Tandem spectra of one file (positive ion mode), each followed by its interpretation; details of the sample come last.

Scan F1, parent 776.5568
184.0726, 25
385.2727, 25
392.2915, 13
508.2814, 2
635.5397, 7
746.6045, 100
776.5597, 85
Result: The ion is C45H79NO7P+. tR 7.2 min.

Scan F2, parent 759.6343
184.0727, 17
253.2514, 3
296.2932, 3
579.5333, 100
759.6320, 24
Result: Ion formula probably C43H88N2O6P+. This scan alone may not settle the call. tR 7.3 min.

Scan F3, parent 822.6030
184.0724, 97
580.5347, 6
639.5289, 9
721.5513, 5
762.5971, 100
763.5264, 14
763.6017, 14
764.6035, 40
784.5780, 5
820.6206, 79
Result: Ion formula probably C47H85NO8P+. tR 7.3 min.

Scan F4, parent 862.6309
184.0723, 26 = C5H15NO4P+
824.6156, 67 = C47H87NO8P+ (loss of C3H2)
862.6315, 100 = precursor
Result: Likely the lipid PC 42:6 (C50H88NO8P, [M+H]+). tR 7.4 min.

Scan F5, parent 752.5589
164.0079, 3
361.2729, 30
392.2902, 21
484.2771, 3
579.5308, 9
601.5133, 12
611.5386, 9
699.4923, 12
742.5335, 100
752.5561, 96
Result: The ion is C43H79NO7P+. tR 7.4 min.

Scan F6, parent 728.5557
294.3155, 1
307.2980, 2
337.2729, 46 = C21H37O3+
339.2889, 1
392.2913, 22
460.2817, 3 = C23H43NO6P+
587.5386, 13 = C39H71O3+ (loss of C2H8NO4P)
710.5471, 2
728.5569, 100 = precursor
Result: A weak lead: PE O-36:3, C41H78NO7P, [M+H]+. tR 7.4 min.

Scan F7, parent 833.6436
184.0724, 1
337.2732, 1
392.2914, 1
650.5189, 1
650.5820, 14
728.5564, 3
774.5745, 22 = C44H82NNaO6P+ (loss of C3H9N)
830.9739, 1
833.6482, 100 = precursor
Result: Ion formula probably C47H91N2NaO6P+. This scan alone may not settle the call. tR 7.4 min.

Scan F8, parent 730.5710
223.0509, 3
271.2062, 3
279.1138, 8 = C15H20O3P+
335.1769, 5
589.5551, 100 = C39H73O3+ (loss of C2H8NO4P)
605.3143, 71
730.5738, 90 = precursor
Result: Ion formula probably C41H81NO7P+. Class: Glycerophospholipids. tR 7.5 min.

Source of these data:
Organism: Mus musculus
Study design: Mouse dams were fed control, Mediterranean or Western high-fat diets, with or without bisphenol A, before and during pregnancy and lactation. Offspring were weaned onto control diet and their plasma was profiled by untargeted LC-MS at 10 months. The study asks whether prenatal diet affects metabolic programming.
Time: 10 months
Material: plasma
Treatment: maternal control diet, no BPA
Dataset: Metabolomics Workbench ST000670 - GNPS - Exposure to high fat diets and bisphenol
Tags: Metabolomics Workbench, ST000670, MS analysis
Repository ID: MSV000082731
